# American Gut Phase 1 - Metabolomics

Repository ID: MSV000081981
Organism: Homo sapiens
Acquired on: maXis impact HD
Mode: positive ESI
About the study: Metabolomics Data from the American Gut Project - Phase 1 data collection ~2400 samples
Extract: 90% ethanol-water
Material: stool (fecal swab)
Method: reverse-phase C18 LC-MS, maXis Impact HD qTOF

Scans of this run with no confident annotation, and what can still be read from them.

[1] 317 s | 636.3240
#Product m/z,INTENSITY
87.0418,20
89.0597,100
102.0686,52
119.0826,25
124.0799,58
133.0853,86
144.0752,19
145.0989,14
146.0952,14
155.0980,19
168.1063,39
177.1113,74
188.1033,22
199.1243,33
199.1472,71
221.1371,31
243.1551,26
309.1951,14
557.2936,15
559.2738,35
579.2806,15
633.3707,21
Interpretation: Ion formula probably C29H50NO14+. Another ion of the same compound would help confirm this.

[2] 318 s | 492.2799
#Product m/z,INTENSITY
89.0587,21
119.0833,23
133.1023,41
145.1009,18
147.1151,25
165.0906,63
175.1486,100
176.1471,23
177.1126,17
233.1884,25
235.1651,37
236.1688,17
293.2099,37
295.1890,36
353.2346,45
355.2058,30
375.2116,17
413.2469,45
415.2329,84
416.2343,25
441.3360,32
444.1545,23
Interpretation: Ion formula probably C30H36F2N3O+. This scan alone may not settle the call.

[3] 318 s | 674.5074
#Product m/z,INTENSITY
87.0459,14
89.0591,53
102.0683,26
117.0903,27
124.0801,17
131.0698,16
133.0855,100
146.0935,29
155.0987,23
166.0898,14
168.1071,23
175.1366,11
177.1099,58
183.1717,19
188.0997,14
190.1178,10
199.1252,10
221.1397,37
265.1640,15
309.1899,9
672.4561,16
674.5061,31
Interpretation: Ion formula probably C33H72NO12+. This scan alone may not settle the call.

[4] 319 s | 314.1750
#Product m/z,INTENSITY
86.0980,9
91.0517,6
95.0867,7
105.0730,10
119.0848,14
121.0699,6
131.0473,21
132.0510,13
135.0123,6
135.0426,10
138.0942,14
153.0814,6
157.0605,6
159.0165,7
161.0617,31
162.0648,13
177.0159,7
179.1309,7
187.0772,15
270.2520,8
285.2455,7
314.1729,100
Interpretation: Assigned ions: 135.0426 C8H7O2+, 119.0848 C9H11+. Ion formula probably C19H24NO3+.

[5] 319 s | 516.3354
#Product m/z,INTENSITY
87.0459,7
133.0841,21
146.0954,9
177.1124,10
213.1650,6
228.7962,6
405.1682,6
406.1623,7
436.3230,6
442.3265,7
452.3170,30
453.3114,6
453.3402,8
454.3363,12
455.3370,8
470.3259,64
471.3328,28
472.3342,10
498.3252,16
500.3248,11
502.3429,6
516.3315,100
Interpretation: Ion formula probably C27H50NO6S+.

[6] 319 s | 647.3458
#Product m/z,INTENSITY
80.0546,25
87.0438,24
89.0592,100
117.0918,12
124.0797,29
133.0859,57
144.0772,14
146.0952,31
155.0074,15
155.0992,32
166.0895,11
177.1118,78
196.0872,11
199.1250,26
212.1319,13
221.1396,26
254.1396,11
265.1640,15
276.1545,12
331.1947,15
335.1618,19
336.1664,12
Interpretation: Low-mass fragments fit 146.0952 C10H12N+, 89.0592 C4H9O2+, 87.0438 C4H7O2+.

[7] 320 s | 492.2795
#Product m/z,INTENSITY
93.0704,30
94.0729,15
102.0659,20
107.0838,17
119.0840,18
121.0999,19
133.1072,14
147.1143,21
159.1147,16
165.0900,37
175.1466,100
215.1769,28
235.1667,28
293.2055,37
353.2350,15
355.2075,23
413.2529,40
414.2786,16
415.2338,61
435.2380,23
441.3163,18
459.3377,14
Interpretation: The ion is C23H42NO10+. This scan alone may not settle the call.

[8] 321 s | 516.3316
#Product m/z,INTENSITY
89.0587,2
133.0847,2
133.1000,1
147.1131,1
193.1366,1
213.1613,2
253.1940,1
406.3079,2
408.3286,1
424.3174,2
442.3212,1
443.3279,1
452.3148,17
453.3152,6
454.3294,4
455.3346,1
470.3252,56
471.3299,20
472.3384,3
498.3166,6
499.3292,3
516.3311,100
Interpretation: Fragments: 498.3166 C30H44NO5+, 472.3384 C29H46NO4+, 470.3252 C29H44NO4+, 454.3294 C29H44NO3+, 452.3148 C29H42NO3+. Ion formula probably C30H46NO6+.
